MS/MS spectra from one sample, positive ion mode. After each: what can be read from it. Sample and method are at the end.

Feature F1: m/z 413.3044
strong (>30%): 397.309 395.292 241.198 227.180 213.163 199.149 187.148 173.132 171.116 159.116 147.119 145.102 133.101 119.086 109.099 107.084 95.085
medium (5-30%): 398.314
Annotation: C27H41O3+; most likely C27H44O5 as [M+H-2H2O]+. No structure assigned. Class: Steroids and steroid derivatives. Confidence 0.73. It comes off at 2.6 min.
Peak assignments: 95.085 = C7H11+ | 107.084 = C8H11+ | 119.086 = C9H11+ | 133.101 = C10H13+ | 159.116 = C12H15+ | 171.116 = C13H15+ | 173.132 = C13H17+ | 187.148 = C14H19+ | 199.149 = C15H19+ | 213.163 = C16H21+ | 395.292 = C27H39O2+ loss of H2O
Ranked candidates for C27H44O5 [M+H-2H2O]+: CC(=CCCC(C)C1CCC2C3C(O)CC4CC(O)CCC4(C)C3CC(O)C12C)C(=O)O, p=0.14 | C=C(C)C(=O)OC1CCC2(C)C(C1)CC(O)C1C2CC(O)C2(C)C(C(C)CCO)CCC12, p=0.05 | none of these, p=0.81

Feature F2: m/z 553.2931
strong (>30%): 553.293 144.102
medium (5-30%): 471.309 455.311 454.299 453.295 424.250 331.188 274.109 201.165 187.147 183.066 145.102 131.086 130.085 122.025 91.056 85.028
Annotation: Losses from the precursor: C5H7NO3 to 424.250. Small ions: 144.102 C7H14NO2+, 85.028 C4H5O2+. It comes off at 2.5 min.

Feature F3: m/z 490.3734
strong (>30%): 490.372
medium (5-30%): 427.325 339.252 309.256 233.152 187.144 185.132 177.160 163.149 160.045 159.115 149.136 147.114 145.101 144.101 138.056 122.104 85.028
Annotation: Tentative composition C26H52NO7+. This scan alone may not settle the call. It comes off at 2.6 min.

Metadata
Sample origin: Mus musculus
Acquired on: impact
Study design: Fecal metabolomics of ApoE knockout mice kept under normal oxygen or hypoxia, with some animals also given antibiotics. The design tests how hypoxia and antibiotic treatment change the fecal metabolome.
Material: feces
Genotype: ApoE knockout
Project: ApoE-Knockout Mice Hypoxia Antibiotics
